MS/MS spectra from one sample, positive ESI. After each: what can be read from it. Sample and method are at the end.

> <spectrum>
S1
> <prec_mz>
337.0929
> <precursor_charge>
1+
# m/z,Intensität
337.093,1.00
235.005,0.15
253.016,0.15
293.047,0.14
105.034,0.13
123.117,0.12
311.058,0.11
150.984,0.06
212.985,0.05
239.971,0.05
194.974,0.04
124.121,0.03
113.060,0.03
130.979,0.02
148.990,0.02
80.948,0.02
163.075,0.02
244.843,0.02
Fragments with one fitting formula: 123.117 C9H15+, 113.060 C6H9O2+. No formula scored well. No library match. Retention 233 s.

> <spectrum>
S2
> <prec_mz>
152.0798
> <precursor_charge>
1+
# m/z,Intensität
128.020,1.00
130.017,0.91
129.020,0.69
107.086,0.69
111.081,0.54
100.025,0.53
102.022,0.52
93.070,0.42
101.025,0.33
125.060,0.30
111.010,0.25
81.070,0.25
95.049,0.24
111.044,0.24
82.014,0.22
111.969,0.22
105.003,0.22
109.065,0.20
No formula scored well. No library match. Retention 235 s.

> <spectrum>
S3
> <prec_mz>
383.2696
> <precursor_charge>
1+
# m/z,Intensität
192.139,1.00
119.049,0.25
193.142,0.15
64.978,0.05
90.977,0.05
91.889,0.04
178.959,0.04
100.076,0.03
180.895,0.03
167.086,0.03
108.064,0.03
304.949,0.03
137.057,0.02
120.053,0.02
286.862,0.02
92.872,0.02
Likely DEET, CCN(CC)C(=O)c1cccc(C)c1 (C12H17NO, [2M+H]+). Class: Benzene and substituted derivatives. Another ion of the same compound would help confirm this. Retention 241 s.
Fragment ions: m/z 192.139 C12H18NO+ | m/z 119.049 C8H7O+ (*C(=O)c1cccc(C)c1)

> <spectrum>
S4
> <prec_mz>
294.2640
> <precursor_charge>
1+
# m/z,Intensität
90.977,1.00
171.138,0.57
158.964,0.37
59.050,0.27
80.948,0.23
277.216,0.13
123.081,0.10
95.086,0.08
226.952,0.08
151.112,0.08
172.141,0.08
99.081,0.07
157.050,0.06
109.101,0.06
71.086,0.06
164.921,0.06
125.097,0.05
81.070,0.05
Fragments with one fitting formula: 81.070 C6H9+, 71.086 C5H11+, 59.050 C3H7O+. No formula scored well. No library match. Retention 248 s.

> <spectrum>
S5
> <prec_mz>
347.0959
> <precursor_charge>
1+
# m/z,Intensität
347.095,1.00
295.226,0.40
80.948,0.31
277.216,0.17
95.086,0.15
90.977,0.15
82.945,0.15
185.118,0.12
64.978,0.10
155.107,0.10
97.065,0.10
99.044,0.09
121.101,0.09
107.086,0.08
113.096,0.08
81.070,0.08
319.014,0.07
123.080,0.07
Fragments with one fitting formula: 155.107 C9H15O2+, 121.101 C9H13+, 113.096 C7H13O+, 107.086 C8H11+, 99.044 C5H7O2+, 97.065 C6H9O+, 95.086 C7H11+, 81.070 C6H9+. No formula scored well. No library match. Retention 251 s.

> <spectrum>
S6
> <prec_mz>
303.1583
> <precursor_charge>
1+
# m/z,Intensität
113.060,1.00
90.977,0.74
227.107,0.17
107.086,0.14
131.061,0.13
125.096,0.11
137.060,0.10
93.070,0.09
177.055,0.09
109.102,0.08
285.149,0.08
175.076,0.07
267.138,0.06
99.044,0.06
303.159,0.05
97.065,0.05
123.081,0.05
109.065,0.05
Best ion formula, uncertain: C16H24NaO4+. Another ion of the same compound would help confirm this. Retention 256 s.
Fragment ions: m/z 303.159 C16H24NaO4+ (precursor) | m/z 177.055 C10H9O3+ | m/z 175.076 C11H11O2+ | m/z 137.060 C8H9O2+ | m/z 125.096 C8H13O+ | m/z 123.081 C8H11O+ | m/z 113.060 C6H9O2+ | m/z 109.102 C8H13+ | m/z 109.065 C7H9O+ | m/z 107.086 C8H11+ | m/z 99.044 C5H7O2+ | m/z 97.065 C6H9O+ | m/z 93.070 C7H9+

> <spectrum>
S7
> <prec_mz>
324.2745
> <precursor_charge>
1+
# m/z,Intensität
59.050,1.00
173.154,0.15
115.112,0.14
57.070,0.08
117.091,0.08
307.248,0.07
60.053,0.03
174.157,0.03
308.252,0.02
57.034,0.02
C16H38NO5+; most likely C16H34O5 as [M+NH4]+. No structure assigned. Class: Organooxygen compounds. Retention 270 s.
Fragment ions: m/z 307.248 C16H35O5+ (loss of NH3) | m/z 173.154 C10H21O2+ | m/z 117.091 C6H13O2+ | m/z 115.112 C7H15O+ | m/z 59.050 C3H7O+ | m/z 57.070 C4H9+
Chance of each structure for C16H34O5 [M+NH4]+: CCCCOCC(C)OCC(C)OCC(C)OCC(C)O 0.30 | 3-[3-[3-(3-butoxypropoxy)propoxy]propoxy]propan-1-ol, CCCCOCCCOCCCOCCCOCCCO 0.21 | 2-[2-[2-(2-butoxypropoxy)propoxy]propoxy]propan-1-ol, CCCCOC(C)COC(C)COC(C)COC(C)CO 0.07 | none of these 0.42

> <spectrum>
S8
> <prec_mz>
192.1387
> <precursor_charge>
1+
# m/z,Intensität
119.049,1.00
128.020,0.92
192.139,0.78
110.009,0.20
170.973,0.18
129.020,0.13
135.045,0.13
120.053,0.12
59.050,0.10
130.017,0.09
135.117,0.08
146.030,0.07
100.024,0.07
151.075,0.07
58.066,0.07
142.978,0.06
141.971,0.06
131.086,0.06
Ion formula C12H18NO+; adduct and structure open. Retention 271 s.

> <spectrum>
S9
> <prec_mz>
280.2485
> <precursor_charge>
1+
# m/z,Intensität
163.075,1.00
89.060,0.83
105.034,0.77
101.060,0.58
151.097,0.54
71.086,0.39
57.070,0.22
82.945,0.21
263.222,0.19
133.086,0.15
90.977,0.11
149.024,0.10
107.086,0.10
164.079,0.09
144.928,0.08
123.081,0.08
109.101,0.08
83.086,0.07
Best ion formula, uncertain: C14H34NO4+. Retention 283 s.
Fragment ions: m/z 263.222 C14H31O4+ (loss of NH3) | m/z 151.097 C6H15O4+ | m/z 123.081 C8H11O+ | m/z 109.101 C8H13+ | m/z 107.086 C8H11+ | m/z 101.060 C5H9O2+ | m/z 83.086 C6H11+ | m/z 71.086 C5H11+ | m/z 57.070 C4H9+

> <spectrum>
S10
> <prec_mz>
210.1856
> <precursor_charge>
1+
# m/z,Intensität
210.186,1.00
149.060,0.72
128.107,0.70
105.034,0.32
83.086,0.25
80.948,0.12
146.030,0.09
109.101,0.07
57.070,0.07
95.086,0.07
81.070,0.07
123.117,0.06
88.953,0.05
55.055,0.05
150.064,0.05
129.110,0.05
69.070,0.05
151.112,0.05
Ion formula C13H24NO+; adduct and structure open. Another ion of the same compound would help confirm this. Retention 291 s.

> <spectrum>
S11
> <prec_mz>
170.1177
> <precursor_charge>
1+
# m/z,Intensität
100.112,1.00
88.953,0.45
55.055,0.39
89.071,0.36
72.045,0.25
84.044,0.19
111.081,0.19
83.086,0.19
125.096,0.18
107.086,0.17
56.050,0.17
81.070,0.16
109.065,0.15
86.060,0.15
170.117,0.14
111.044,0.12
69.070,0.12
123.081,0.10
C9H16NO2+; most likely C9H15NO2 as [M+H]+. No structure assigned. Retention 293 s.
Fragment ions: m/z 170.117 C9H16NO2+ (precursor) | m/z 125.096 C8H13O+ (loss of CH3NO) | m/z 123.081 C8H11O+ (loss of CH5NO) | m/z 111.081 C7H11O+ (loss of C2H5NO) | m/z 111.044 C6H7O2+ (loss of C3H9N) | m/z 109.065 C7H9O+ (loss of C2H7NO) | m/z 107.086 C8H11+ (loss of CH5NO2) | m/z 100.112 C6H14N+ (loss of C3H2O2) | m/z 86.060 C4H8NO+ (loss of C5H8O) | m/z 84.044 C4H6NO+ (loss of C5H10O) | m/z 83.086 C6H11+ (loss of C3H5NO2) | m/z 81.070 C6H9+ (loss of C3H7NO2) | m/z 72.045 C3H6NO+ (loss of C6H10O) | m/z 69.070 C5H9+ | m/z 56.050 C3H6N+ | m/z 55.055 C4H7+

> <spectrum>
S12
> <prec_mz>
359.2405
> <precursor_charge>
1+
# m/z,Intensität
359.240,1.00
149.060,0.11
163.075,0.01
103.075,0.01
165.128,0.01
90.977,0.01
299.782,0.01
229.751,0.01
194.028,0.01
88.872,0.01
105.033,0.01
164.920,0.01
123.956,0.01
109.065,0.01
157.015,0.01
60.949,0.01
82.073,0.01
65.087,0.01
Best ion formula, uncertain: C17H36NaO6+. Another ion of the same compound would help confirm this. Retention 298 s.

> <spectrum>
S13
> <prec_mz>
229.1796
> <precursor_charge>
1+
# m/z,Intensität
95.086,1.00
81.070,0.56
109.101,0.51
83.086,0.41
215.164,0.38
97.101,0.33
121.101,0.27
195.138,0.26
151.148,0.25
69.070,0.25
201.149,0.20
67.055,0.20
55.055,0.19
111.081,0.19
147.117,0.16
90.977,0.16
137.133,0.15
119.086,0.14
Precursor loses C2H4 to 201.149. Fragments with one fitting formula: 151.148 C11H19+, 137.133 C10H17+, 111.081 C7H11O+, 109.101 C8H13+, 97.101 C7H13+, 95.086 C7H11+, 83.086 C6H11+, 81.070 C6H9+, 69.070 C5H9+, 67.055 C5H7+, 55.055 C4H7+. No formula scored well. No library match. Retention 299 s.

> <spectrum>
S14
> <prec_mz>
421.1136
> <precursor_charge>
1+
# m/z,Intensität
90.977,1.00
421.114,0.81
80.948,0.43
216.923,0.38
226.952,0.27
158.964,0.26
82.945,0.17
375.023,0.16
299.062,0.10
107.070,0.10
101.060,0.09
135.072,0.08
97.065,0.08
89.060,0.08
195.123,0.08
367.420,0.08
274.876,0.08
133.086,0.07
Fragments with one fitting formula: 133.086 C6H13O3+, 107.070 C4H11O3+, 97.065 C6H9O+, 89.060 C4H9O2+. No formula scored well. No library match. Retention 303 s.

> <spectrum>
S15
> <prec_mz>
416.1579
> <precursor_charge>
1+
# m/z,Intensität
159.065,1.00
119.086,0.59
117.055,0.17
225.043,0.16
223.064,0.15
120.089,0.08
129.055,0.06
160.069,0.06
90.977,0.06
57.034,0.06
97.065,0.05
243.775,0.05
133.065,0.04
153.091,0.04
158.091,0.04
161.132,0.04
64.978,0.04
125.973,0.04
Fragments with one fitting formula: 129.055 C6H9O3+, 119.086 C9H11+, 117.055 C5H9O3+, 97.065 C6H9O+, 57.034 C3H5O+. No formula scored well. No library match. Retention 304 s.

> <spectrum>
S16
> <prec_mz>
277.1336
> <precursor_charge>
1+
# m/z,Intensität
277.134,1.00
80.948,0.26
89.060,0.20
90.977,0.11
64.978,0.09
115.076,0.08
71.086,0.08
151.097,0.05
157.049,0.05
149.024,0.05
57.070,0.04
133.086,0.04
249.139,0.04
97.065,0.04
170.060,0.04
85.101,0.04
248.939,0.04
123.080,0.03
Best ion formula, uncertain: C18H17N2O+. Retention 306 s.

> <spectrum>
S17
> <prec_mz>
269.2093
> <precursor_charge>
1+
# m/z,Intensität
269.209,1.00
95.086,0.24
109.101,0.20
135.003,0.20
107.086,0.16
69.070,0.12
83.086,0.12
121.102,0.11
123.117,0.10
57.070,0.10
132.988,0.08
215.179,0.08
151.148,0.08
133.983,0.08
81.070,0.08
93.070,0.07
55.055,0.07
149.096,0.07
C14H30NaO3+; most likely C14H30O3 as [M+Na]+. No structure assigned. Another ion of the same compound would help confirm this. Retention 311 s.
Fragment ions: m/z 269.209 C14H30NaO3+ (precursor) | m/z 151.148 C11H19+ | m/z 123.117 C9H15+ | m/z 121.102 C9H13+ | m/z 109.101 C8H13+ | m/z 107.086 C8H11+ | m/z 95.086 C7H11+ | m/z 93.070 C7H9+ | m/z 83.086 C6H11+ | m/z 81.070 C6H9+ | m/z 69.070 C5H9+ | m/z 57.070 C4H9+ | m/z 55.055 C4H7+

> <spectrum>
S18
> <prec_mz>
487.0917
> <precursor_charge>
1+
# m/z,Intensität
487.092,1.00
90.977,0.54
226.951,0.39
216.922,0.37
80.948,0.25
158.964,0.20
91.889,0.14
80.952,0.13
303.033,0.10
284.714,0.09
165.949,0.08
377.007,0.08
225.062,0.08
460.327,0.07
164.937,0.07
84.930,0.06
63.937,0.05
Reads as inorganic or metal-containing ion. Retention 326 s.

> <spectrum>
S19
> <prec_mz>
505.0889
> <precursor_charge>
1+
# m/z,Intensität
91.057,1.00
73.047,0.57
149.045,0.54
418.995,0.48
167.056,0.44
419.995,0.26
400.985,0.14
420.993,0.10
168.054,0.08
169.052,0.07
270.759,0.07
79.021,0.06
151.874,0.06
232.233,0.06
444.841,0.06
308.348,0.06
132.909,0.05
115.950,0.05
Reads as siloxane background ion. Retention 326 s.

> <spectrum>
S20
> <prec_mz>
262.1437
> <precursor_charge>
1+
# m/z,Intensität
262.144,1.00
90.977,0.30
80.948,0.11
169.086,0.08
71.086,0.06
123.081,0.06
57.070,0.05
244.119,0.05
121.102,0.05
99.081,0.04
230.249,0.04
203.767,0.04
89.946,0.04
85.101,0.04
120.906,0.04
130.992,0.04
Fragments with one fitting formula: 123.081 C8H11O+, 121.102 C9H13+, 99.081 C6H11O+, 85.101 C6H13+, 71.086 C5H11+, 57.070 C4H9+. No formula scored well. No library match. Retention 339 s.

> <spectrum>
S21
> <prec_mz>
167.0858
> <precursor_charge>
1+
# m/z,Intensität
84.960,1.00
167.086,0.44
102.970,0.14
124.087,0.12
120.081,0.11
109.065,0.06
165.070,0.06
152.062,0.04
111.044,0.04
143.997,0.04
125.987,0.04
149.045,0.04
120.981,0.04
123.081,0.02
No formula scored well. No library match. Retention 344 s.

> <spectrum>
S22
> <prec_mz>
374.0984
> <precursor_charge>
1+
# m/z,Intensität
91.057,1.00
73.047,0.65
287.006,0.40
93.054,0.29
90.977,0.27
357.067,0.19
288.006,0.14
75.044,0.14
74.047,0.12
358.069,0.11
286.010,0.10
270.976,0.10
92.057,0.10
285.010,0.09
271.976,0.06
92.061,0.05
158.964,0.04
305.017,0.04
Fragments with one fitting formula: 93.054 C3H9O3+, 75.044 C3H7O2+. No formula scored well. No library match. Retention 347 s.

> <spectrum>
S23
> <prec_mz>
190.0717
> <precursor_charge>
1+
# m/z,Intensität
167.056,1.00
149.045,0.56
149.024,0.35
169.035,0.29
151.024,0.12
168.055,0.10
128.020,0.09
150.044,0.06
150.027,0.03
Reads as siloxane background ion. Retention 347 s.

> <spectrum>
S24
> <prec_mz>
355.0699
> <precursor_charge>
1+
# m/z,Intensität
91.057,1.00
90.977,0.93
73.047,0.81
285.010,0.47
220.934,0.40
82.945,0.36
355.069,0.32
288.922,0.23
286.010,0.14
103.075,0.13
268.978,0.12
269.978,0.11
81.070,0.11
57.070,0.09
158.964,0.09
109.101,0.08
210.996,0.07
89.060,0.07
Reads as inorganic or metal-containing ion. Retention 348 s.

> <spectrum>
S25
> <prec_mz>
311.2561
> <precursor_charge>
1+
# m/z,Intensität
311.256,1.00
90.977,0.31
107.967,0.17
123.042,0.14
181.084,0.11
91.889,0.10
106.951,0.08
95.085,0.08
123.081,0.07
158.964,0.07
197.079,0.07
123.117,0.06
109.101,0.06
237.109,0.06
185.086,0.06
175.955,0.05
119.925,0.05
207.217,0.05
Ion formula C17H36NaO3+; adduct and structure open. Another ion of the same compound would help confirm this. Retention 359 s.

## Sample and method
Run details: a blank or control run
